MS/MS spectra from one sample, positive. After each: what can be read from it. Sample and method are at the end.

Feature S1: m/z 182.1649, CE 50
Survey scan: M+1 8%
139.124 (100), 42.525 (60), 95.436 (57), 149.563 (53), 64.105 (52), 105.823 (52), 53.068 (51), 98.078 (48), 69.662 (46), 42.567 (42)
Ion formula C10H20N3+; adduct and structure open. This scan alone may not settle the call. Some main peaks are unassigned, so the spectrum may be mixed. Retention time: 17.6 min.

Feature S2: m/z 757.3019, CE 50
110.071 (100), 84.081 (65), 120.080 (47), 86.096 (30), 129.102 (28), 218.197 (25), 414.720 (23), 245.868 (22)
Small ions: 129.102 C6H13N2O+, 120.080 C8H10N+, 110.071 C5H8N3+, 86.096 C5H12N+, 84.081 C5H10N+. Possible markers: 120.080 (phenylalanine immonium), 110.071 (histidine immonium), 86.096 (leucine or isoleucine immonium). No formula scored well. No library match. The spectrum may be mixed. Retention time: 17.6 min.

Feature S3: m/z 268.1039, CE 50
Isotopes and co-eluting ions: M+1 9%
136.062 (100) <C5H6N5+>, 151.976 (10), 50.027 (9), 137.107 (9) <C8H13N2+>, 254.186 (8)
Ion formula probably C10H14N5O4+. Retention time: 17.6 min.
Candidates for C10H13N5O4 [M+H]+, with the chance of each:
2-(hydroxymethyl)-5-(2-imino-1H-purin-9-yl)oxolane-3,4-diol, N=c1nc2c(c[nH]1)ncn2C1OC(CO)C(O)C1O, p=15%
other, p=85%

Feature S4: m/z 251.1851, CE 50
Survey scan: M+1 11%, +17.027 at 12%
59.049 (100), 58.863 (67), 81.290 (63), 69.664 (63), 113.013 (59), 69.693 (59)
Ion formula probably C12H27O5+. This scan alone may not settle the call. Some main peaks are unassigned, so the spectrum may be mixed. Retention time: 17.6 min.

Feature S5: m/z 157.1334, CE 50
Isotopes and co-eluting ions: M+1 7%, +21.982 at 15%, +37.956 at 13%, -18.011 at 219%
113.107 (100) <C6H13N2+ loss of C2H4O>, 70.065 (63) <C4H8N+ loss of C4H9NO>, 72.081 (34) <C4H10N+ loss of C4H7NO>, 77.332 (34), 50.794 (34)
Ion C8H17N2O+, likely [M+H]+ of C8H16N2O; structure open. Retention time: 17.6 min.

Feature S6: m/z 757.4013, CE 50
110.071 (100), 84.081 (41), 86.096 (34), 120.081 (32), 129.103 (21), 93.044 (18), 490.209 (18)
Small ions: 120.081 C8H10N+, 110.071 C5H8N3+, 93.044 C5H5N2+, 86.096 C5H12N+, 84.081 C5H10N+. Possible markers: 120.081 (phenylalanine immonium), 110.071 (histidine immonium), 86.096 (leucine or isoleucine immonium). No formula scored well. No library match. The spectrum may be mixed. Retention time: 17.6 min.

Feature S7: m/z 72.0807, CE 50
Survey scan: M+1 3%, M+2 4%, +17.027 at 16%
72.081 (100) <precursor>, 55.054 (46) <C4H7+ loss of NH3>, 44.050 (11) <C2H6N+ loss of C2H4>, 57.057 (7), 54.333 (6), 58.224 (5)
Ion C4H10N+, likely [M+H]+ of C4H9N; structure open. Retention time: 17.6 min.
Candidates, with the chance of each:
Pyrrolidine, C1CCNC1 as [M+H]+, p=12%
1-amino-2-methylpropan-2-ol, CC(C)(O)CN as [M+H-H2O]+, p=5%
other, p=83%

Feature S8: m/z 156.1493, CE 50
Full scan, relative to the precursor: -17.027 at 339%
113.108 (100) <C6H13N2+ loss of C2H5N>, 135.292 (31), 44.364 (29)
Ion C8H18N3+, likely [M+H]+ of C8H17N3; structure open. This scan alone may not settle the call. Retention time: 17.6 min.

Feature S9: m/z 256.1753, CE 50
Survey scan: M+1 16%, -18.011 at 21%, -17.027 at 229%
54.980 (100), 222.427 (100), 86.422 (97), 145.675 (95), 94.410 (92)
Ion formula probably C10H26NO6+. This ion alone may not settle the call. Some main peaks are unassigned, so the spectrum may be mixed. Retention time: 17.6 min.

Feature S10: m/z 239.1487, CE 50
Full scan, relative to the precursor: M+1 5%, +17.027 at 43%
89.060 (100) <C4H9O2+>, 79.025 (28), 121.833 (25), 234.998 (24)
Tentatively pentaethylene glycol, OCCOCCOCCOCCOCCO (C10H22O6, [M+H]+). Retention time: 17.6 min.
Candidates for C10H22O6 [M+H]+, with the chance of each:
pentaethylene glycol, OCCOCCOCCOCCOCCO, p=51%
other, p=49%

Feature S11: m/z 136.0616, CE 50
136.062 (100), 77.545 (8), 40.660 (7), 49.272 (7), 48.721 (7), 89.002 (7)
Ion formula C5H6N5+; adduct and structure open. This scan alone may not settle the call. Retention time: 17.6 min.

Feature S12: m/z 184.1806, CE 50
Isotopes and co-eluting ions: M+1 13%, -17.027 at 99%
72.081 (100) <C4H10N+>, 113.107 (77) <C6H13N2+ loss of C4H9N>, 70.065 (43) <C4H8N+>, 68.028 (32), 78.938 (30), 44.070 (28), 58.942 (27)
Ion formula probably C10H22N3+. Retention time: 17.6 min.
Candidates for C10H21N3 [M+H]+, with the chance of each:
CN(C)CCN(C)C1C=CNCC1 (in silico), p=14%
other, p=86%

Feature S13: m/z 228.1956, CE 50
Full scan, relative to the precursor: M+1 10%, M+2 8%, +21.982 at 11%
95.085 (100) <C7H11+>, 55.054 (86) <C4H7+>, 131.743 (76)
Ion formula C13H26NO2+; adduct and structure open. This scan alone may not settle the call. Retention time: 17.6 min.

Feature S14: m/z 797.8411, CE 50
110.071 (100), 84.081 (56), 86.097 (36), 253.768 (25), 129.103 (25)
Small ions: 110.071 C5H8N3+, 84.081 C5H10N+. Possible markers: 110.071 (histidine immonium), 84.081 (lysine or pipecolate immonium). No formula scored well. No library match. The spectrum may be mixed. Retention time: 17.6 min.

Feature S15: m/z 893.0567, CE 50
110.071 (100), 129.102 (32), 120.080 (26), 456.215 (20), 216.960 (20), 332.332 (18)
Small ions: 129.102 C6H13N2O+, 110.071 C5H8N3+. Possible markers: 110.071 (histidine immonium). No formula scored well. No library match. The spectrum may be mixed. Retention time: 17.6 min.

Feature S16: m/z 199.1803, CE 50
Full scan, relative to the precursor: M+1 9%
74.096 (100) <C4H12N+>, 53.998 (22) <C2NO+>, 82.061 (20), 66.028 (20)
Ion formula probably C11H23N2O+. Retention time: 17.6 min.
Candidates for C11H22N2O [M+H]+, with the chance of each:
1-butyl-3-cyclohexylurea, CCCCNC(=O)NC1CCCCC1, p=15%
other, p=85%

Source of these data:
Organism or sample type: Homo sapiens (uninfected)
Acquired on: Thermo Orbitrap Exploris 240
Material: red blood cells
Treatment: vehicle (DMSO)
Health: uninfected
Time: 12 h
Run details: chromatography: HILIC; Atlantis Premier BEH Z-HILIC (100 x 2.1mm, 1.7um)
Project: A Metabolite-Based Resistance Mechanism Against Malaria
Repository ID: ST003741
